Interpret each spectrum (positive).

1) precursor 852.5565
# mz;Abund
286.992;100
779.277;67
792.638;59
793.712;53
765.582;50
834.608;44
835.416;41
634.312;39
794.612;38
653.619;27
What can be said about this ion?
Ion formula probably C43H83NO13P+. Another ion of the same compound would help confirm this. Some main peaks are unassigned, so the spectrum may be mixed. RT = 44.0 min

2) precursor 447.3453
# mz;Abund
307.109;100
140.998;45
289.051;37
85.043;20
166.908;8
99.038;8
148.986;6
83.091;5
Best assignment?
Ion formula probably C28H47O4+. A better scan would help confirm this. Some main peaks are unassigned, so the spectrum may be mixed. RT = 44.1 min

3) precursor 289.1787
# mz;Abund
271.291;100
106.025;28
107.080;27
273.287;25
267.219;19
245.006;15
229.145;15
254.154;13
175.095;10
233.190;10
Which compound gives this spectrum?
Ion formula probably C18H25O3+. A better scan would help confirm this. Some main peaks are unassigned, so the spectrum may be mixed. RT = 46.2 min

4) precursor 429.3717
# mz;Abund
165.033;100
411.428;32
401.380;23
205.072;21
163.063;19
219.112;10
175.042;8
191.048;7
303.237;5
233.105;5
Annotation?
Ion formula C29H49O2+; adduct and structure open. A better scan would help confirm this. RT = 46.5 min

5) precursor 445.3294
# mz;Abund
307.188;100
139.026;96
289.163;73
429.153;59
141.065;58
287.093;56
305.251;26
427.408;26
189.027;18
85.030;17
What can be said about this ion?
Ion formula probably C28H45O4+. A better scan would help confirm this. Some main peaks are unassigned, so the spectrum may be mixed. RT = 44.0 min

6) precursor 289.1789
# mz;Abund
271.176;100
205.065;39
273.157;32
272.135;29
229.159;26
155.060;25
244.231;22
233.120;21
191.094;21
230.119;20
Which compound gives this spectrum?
Ion formula probably C18H25O3+. A better scan would help confirm this. Some main peaks are unassigned, so the spectrum may be mixed. RT = 45.3 min

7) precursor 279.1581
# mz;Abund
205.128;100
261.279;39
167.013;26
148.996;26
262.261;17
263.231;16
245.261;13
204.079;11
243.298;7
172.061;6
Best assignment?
Ion formula probably C16H23O4+. Some main peaks are unassigned, so the spectrum may be mixed. RT = 44.0 min

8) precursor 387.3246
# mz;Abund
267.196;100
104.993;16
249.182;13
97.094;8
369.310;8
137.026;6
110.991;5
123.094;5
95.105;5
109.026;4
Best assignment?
Ion formula C26H43O2+; adduct and structure open. A better scan would help confirm this. Some main peaks are unassigned, so the spectrum may be mixed. RT = 44.0 min

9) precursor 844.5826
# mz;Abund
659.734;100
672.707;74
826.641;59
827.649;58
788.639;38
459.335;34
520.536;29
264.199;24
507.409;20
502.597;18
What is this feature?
Ion formula probably C49H83NO8P+. Some main peaks are unassigned, so the spectrum may be mixed. RT = 45.6 min

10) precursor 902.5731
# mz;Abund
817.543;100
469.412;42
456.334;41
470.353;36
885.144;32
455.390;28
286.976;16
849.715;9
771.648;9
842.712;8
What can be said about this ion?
Ion formula probably C47H85NO13P+. A better scan would help confirm this. RT = 45.9 min

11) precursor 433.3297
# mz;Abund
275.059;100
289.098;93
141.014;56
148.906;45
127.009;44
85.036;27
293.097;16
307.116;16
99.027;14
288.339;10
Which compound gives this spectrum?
Ion formula probably C27H45O4+. A better scan would help confirm this. Some main peaks are unassigned, so the spectrum may be mixed. RT = 44.4 min

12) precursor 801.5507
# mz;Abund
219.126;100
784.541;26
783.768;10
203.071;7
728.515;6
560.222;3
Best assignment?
C48H73N4O6+; most likely C48H69N3O6 as [M+NH4]+. No structure assigned. Class: Benzene and substituted derivatives. Another ion of the same compound would help confirm this. (p = 0.74). RT = 46.5 min.
Peak assignments: m/z 219.126 C13H17NO2+•

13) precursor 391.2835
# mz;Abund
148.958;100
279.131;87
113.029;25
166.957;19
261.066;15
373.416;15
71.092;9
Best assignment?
Ion formula probably C24H39O4+. A better scan would help confirm this. Some main peaks are unassigned, so the spectrum may be mixed. RT = 44.7 min

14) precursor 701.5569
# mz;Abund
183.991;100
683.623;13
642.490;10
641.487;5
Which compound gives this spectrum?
Ion formula probably C39H78N2O6P+. A better scan would help confirm this. RT = 46.1 min

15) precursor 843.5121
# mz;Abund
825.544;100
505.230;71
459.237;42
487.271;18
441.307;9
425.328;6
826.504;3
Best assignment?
Ion formula C46H77NaO10P+; adduct and structure open. A better scan would help confirm this. RT = 44.2 min

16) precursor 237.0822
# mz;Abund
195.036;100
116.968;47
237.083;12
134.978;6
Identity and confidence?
Likely calcium adduct ion: CaC8H21O3S+. (p = 0.93). RT = 44.4 min

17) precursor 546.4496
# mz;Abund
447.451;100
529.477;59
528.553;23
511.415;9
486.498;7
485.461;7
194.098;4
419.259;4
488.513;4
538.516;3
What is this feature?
Ion formula probably C34H60NO4+. A better scan would help confirm this. Some main peaks are unassigned, so the spectrum may be mixed. RT = 45.3 min

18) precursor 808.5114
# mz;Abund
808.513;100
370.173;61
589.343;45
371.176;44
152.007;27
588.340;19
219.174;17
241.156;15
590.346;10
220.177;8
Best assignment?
Ion formula probably C48H69N3NaO6+. The selected precursor is its M+2 isotope peak. (p = 0.64). RT = 45.6 min

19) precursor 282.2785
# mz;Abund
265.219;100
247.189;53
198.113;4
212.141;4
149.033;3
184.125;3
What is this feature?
Ion formula probably C18H36NO+. A better scan would help confirm this. Some main peaks are unassigned, so the spectrum may be mixed. RT = 45.0 min

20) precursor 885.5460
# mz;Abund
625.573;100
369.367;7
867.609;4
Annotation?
C47H82O13P+; most likely C47H81O13P as [M+H]+. No structure assigned. Class: Glycerophospholipids. A better scan would help confirm this. (p = 0.92). RT = 45.1 min.
Peak assignments: m/z 625.573 C39H77O5+

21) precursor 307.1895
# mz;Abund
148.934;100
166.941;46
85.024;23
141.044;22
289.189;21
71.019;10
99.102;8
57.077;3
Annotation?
Ion formula C18H27O4+; adduct and structure open. A better scan would help confirm this. Some main peaks are unassigned, so the spectrum may be mixed. RT = 45.1 min

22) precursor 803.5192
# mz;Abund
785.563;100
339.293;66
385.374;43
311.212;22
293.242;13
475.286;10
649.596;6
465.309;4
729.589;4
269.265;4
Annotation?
Ion formula probably C46H76O9P+. Some main peaks are unassigned, so the spectrum may be mixed. RT = 43.9 min

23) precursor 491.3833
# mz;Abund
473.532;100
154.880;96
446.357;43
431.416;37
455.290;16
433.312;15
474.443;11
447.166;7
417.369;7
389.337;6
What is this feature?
Ion formula probably C29H51N2O4+. A better scan would help confirm this. Some main peaks are unassigned, so the spectrum may be mixed. RT = 43.8 min

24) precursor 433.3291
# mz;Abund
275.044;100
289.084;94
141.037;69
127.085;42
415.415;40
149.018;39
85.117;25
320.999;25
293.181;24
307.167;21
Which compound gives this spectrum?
Ion formula probably C27H45O4+. This spectrum alone may not be enough to confirm it. Some main peaks are unassigned, so the spectrum may be mixed. RT = 46.2 min

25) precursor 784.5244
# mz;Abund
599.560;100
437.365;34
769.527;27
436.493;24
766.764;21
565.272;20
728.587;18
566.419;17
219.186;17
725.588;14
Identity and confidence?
Ion formula probably C48H70N3O6+. Another ion of the same compound would help confirm this. Some main peaks are unassigned, so the spectrum may be mixed. RT = 45.6 min

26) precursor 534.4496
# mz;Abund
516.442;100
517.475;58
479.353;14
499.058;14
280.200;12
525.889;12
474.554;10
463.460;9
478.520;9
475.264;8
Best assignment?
Ion formula probably C33H60NO4+. RT = 45.4 min

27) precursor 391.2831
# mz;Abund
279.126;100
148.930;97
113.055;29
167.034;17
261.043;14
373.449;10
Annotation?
Ion formula probably C24H39O4+. A better scan would help confirm this. Some main peaks are unassigned, so the spectrum may be mixed. RT = 46.8 min

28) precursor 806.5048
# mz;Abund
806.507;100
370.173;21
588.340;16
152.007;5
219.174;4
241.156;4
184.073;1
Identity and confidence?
Tentatively CC(C)Cc1cc(Cn2c(=O)n(Cc3cc(CC(C)C)c(O)c(C(C)(C)C)c3)c(=O)n(Cc3cc(CC(C)C)c(O)c(C(C)(C)C)c3)c2=O)cc(C(C)(C)C)c1O or a related isomer (C48H69N3O6, [M+Na]+). Class: Benzene and substituted derivatives. (p = 0.51). RT = 45.5 min.
Possible structures for C48H69N3O6 [M+Na]+ (probability): Irganox 3114, CC(C)(C)c1cc(Cn2c(=O)n(Cc3cc(C(C)(C)C)c(O)c(C(C)(C)C)c3)c(=O)n(Cc3cc(C(C)(C)C)c(O)c(C(C)(C)C)c3)c2=O)cc(C(C)(C)C)c1O (0.30) | CC(C)Cc1cc(Cn2c(=O)n(Cc3cc(CC(C)C)c(O)c(C(C)(C)C)c3)c(=O)n(Cc3cc(CC(C)C)c(O)c(C(C)(C)C)c3)c2=O)cc(C(C)(C)C)c1O (0.03) | other (0.67)
Peak assignments: m/z 806.507 C48H69N3NaO6+ precursor | m/z 370.173 C18H25N3NaO4+ | m/z 241.156 C15H22NaO+ | m/z 219.174 C15H23O+ | m/z 152.007 C3H3N3NaO3+

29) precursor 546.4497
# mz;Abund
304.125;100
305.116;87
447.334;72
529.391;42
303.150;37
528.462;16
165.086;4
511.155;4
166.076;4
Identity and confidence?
Ion formula probably C34H60NO4+. A better scan would help confirm this. Some main peaks are unassigned, so the spectrum may be mixed. RT = 46.3 min

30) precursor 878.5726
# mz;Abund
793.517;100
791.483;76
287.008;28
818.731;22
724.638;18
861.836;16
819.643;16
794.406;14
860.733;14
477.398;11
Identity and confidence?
Ion formula probably C45H85NO13P+. Another ion of the same compound would help confirm this. Some main peaks are unassigned, so the spectrum may be mixed. RT = 46.6 min

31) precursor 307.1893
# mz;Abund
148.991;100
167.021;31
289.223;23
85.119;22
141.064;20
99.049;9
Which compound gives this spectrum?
Ion formula probably C18H27O4+. A better scan would help confirm this. Some main peaks are unassigned, so the spectrum may be mixed. RT = 46.2 min

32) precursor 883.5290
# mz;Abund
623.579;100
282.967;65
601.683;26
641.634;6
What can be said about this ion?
Ion formula C45H81NaO13P+; adduct and structure open. A better scan would help confirm this. RT = 46.7 min

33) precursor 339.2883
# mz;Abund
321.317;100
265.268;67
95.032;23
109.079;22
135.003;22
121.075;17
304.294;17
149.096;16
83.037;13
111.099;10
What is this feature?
Ion formula C21H39O3+; adduct and structure open. A better scan would help confirm this. RT = 43.9 min

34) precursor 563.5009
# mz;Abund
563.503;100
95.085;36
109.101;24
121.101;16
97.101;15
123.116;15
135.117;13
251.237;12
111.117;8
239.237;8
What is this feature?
Ion formula probably C36H67O4+. RT = 46.2 min.
Peak assignments: m/z 563.503 C36H67O4+ precursor | m/z 251.237 C17H31O+ | m/z 239.237 C16H31O+ | m/z 135.117 C10H15+ | m/z 123.116 C9H15+ | m/z 121.101 C9H13+ | m/z 111.117 C8H15+ | m/z 109.101 C8H13+ | m/z 97.101 C7H13+ | m/z 95.085 C7H11+

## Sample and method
Organism or sample type: Homo sapiens
Mass spectrometer: LTQ Orbitrap Velos
Preparation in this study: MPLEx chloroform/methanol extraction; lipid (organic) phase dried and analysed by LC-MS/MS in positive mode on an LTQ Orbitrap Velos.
Treatment: MERS-CoV expressing RFP infection
Time: 24 hours
Method: lipidomics, positive mode
Material: Calu-3 2B4 cells
Data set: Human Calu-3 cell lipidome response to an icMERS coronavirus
